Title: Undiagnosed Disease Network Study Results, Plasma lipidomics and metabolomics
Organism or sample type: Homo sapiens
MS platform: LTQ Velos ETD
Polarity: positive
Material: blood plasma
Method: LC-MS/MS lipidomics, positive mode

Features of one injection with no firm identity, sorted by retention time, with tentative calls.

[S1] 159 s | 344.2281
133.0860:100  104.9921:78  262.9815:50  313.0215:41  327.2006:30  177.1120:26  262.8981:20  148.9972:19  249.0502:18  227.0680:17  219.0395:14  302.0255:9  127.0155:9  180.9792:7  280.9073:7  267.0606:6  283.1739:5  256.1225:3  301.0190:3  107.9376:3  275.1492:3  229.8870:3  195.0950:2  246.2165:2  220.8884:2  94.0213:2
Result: Best ion formula, uncertain: C14H34NO8+. A better scan would help confirm this. Some main peaks are unassigned, so the spectrum may be mixed.

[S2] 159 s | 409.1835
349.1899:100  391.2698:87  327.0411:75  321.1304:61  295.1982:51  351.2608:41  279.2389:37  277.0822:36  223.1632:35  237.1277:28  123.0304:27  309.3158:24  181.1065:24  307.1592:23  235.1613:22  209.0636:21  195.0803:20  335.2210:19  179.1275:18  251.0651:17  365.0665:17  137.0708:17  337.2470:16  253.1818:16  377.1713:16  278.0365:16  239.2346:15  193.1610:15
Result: Best ion formula, uncertain: C16H34KO9+. Another ion of the same compound would help confirm this. Some main peaks are unassigned, so the spectrum may be mixed.

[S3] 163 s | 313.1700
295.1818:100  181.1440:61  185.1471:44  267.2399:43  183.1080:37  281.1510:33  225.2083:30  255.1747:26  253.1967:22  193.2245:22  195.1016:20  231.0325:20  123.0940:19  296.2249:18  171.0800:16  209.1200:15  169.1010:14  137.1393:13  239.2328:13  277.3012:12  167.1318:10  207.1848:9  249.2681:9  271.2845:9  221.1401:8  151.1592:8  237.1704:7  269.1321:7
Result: Mass differences fit C6H8O6 to 137.1393. Fragments with one fitting formula: 169.1010 C13H13+. No confident formula. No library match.

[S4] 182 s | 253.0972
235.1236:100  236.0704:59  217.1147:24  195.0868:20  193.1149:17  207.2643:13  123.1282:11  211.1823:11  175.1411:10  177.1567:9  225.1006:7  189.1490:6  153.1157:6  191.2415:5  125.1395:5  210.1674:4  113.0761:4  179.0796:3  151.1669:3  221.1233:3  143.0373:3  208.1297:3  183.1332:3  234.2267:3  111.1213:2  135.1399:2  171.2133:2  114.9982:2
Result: The ion is C15H13N2O2+. A better scan would help confirm this. Some main peaks are unassigned, so the spectrum may be mixed.

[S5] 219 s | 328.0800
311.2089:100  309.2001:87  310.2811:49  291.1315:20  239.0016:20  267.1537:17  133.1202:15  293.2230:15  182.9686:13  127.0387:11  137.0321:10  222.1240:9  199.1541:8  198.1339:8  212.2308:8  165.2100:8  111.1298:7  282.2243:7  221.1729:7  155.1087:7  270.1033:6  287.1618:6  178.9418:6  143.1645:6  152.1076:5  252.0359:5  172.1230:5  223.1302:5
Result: Fragments with one fitting formula: 127.0387 C6H7O3+. No confident formula. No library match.

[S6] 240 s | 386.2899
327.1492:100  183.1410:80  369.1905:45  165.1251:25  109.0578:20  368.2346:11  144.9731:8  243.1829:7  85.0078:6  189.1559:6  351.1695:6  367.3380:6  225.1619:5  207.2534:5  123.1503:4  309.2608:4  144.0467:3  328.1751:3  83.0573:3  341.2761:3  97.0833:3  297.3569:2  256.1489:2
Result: Best ion formula, uncertain: C21H40NO5+. Another ion of the same compound would help confirm this. Some main peaks are unassigned, so the spectrum may be mixed.

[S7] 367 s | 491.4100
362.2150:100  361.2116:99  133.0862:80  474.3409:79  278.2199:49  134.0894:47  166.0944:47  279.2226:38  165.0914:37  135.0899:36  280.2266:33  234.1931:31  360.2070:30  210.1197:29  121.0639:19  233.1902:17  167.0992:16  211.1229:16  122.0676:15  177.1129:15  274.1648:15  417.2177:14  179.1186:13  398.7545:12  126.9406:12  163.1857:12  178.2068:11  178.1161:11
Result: Fragments with one fitting formula: 165.0914 C10H13O2+, 133.0862 C6H13O3+. No confident formula. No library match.

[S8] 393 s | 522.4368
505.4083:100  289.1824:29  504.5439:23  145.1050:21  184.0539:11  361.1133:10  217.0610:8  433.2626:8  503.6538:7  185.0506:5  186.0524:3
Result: Ranked ion formulas (unconfirmed): C28H60NO7+, score 0.26. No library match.

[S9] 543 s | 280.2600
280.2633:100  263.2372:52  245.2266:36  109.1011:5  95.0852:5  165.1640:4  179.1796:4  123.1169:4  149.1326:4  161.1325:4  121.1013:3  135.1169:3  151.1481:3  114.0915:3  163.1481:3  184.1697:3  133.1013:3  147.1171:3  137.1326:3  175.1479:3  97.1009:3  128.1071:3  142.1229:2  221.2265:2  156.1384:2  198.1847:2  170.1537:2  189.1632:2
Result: No confident formula. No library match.

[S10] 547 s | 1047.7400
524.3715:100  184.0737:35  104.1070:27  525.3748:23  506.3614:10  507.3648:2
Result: The ion is C52H109N2O14P2+. Some main peaks are unassigned, so the spectrum may be mixed.

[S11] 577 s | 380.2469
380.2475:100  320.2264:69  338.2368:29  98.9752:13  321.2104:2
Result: Mass differences fit C2H2O to 338.2368, C2H4O2 to 320.2264. No confident formula. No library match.

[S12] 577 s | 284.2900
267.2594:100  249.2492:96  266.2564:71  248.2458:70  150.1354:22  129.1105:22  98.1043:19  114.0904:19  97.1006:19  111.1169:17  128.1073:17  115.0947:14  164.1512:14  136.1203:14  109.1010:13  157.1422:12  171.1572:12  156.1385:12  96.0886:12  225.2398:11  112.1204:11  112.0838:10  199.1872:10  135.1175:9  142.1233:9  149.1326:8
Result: No confident formula. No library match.

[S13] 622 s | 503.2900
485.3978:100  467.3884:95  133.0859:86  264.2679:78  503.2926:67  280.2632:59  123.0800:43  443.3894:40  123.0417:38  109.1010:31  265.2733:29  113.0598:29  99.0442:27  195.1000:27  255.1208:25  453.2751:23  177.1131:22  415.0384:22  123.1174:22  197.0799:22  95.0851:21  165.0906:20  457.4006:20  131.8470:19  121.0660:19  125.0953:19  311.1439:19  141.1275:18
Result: Fragments with one fitting formula: 141.1275 C9H17O+, 133.0859 C6H13O3+, 123.1174 C9H15+, 113.0598 C6H9O2+, 109.1010 C8H13+, 99.0442 C5H7O2+, 95.0851 C7H11+. No confident formula. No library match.

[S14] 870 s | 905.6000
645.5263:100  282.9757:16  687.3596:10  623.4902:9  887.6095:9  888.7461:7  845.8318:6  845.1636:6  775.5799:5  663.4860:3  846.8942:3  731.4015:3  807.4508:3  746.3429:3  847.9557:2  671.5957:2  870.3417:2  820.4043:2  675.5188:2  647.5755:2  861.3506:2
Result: Tentatively the lipid PS 44:8 (C50H82NO10P, [M+NH4]+). (p = 0.55)

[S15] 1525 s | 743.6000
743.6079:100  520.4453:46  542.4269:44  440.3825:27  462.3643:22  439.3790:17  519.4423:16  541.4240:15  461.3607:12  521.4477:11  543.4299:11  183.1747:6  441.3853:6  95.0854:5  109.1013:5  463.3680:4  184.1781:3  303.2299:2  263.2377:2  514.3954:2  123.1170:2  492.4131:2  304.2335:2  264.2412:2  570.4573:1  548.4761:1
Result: Fragments with one fitting formula: 109.1013 C8H13+, 95.0854 C7H11+. No confident formula. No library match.

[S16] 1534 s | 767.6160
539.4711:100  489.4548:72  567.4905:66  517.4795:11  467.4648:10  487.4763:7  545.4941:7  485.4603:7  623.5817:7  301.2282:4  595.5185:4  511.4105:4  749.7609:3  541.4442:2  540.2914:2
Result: The ion is C47H84NaO6+. A better scan would help confirm this.

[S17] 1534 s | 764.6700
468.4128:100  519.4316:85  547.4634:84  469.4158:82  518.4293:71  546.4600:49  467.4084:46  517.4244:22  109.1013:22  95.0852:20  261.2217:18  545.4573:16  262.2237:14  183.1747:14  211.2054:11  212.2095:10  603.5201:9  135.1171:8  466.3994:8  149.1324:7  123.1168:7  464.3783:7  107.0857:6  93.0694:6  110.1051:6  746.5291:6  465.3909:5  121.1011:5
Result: Fragments with one fitting formula: 149.1324 C11H17+, 135.1171 C10H15+, 123.1168 C9H15+, 121.1011 C9H13+, 109.1013 C8H13+, 107.0857 C8H11+, 95.0852 C7H11+, 93.0694 C7H9+. No confident formula. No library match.
